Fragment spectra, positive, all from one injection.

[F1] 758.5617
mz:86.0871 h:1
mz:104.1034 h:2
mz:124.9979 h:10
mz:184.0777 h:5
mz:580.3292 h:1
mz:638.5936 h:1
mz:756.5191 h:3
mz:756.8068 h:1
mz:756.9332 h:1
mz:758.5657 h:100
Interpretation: Ion formula probably C42H81NO8P+. Elutes at 467 s.

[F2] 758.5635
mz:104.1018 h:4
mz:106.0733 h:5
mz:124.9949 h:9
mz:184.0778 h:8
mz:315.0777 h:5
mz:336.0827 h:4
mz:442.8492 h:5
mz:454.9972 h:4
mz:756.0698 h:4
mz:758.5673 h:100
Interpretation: Ion formula probably C42H81NO8P+. Elutes at 434 s.

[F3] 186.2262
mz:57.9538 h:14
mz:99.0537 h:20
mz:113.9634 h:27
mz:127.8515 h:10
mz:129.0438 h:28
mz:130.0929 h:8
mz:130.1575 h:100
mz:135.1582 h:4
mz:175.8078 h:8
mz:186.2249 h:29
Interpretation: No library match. No formula scored well. Elutes at 408 s.

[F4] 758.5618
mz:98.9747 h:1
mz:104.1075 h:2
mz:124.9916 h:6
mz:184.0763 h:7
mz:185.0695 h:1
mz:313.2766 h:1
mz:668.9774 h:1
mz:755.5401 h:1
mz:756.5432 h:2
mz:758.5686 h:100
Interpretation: Ion formula probably C42H81NO8P+. A better scan would help confirm this. Elutes at 475 s.

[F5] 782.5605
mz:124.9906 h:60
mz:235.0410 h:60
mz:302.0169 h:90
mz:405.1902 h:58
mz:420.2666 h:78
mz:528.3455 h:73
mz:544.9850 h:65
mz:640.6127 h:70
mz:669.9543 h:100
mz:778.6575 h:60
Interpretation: Ion formula probably C44H81NO8P+. A better scan would help confirm this. Elutes at 462 s.

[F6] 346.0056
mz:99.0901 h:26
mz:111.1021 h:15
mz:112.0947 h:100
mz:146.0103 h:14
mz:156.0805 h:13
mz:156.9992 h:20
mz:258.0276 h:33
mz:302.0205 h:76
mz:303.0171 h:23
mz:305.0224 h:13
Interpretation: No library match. No formula scored well. Small ions: 99.0901 C5H11N2+. Elutes at 403 s.

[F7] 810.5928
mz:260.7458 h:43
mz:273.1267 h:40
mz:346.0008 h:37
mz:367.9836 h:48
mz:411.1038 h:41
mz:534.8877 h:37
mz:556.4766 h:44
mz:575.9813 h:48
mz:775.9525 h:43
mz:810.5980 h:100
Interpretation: Ion formula probably C46H85NO8P+. Elutes at 471 s.

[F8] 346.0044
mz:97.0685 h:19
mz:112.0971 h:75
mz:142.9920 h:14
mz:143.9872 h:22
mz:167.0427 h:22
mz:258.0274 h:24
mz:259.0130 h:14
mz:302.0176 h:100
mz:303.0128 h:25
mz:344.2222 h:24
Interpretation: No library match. No formula scored well. Elutes at 368 s.

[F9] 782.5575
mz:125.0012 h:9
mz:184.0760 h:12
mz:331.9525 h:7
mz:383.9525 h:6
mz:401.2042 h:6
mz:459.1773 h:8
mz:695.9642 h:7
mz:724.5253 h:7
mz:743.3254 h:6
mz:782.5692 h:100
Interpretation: Ion formula probably C44H81NO8P+. A better scan would help confirm this. Elutes at 477 s.

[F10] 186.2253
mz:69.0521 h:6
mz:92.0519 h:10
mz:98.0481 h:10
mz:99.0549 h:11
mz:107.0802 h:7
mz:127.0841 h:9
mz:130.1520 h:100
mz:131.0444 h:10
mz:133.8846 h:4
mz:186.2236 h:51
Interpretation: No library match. No formula scored well. Elutes at 463 s.

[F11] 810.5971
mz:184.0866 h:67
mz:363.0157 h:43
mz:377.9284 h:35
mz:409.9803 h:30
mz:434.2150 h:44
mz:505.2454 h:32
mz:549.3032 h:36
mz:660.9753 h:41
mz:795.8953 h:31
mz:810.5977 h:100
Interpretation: Ion formula probably C46H85NO8P+. A better scan would help confirm this. Much of the strong signal is not assigned to this ion. Elutes at 480 s.

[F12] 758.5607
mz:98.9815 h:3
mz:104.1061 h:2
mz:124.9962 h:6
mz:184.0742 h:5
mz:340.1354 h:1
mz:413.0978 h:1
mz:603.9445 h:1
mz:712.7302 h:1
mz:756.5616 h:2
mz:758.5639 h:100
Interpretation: Assigned ions: 184.0742 C12H10NO+, 104.1061 C5H14NO+. Ion formula probably C42H81NO8P+. Elutes at 464 s.

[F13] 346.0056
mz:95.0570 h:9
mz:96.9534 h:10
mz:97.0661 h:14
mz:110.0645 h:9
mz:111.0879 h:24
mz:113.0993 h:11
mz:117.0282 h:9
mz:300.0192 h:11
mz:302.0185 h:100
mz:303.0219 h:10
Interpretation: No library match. Ranked ion formulas (unconfirmed): C12H13ClN3O3S2+ 0.10. Elutes at 405 s.

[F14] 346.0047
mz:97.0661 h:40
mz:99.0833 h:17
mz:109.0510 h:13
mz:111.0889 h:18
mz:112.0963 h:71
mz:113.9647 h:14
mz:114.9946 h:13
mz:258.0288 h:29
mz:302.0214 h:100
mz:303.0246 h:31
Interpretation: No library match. No formula scored well. Elutes at 382 s.

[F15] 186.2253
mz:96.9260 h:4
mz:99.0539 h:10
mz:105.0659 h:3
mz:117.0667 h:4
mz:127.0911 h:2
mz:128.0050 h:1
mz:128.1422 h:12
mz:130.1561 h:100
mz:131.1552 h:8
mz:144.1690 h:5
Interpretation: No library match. No formula scored well. Elutes at 449 s.

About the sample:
Mass spectrometer: micrOTOF-Q II
Run type: blank
Data set: Study on the metabolomics and lipidomics approach of cells infected by SARS-CoV-2 virus
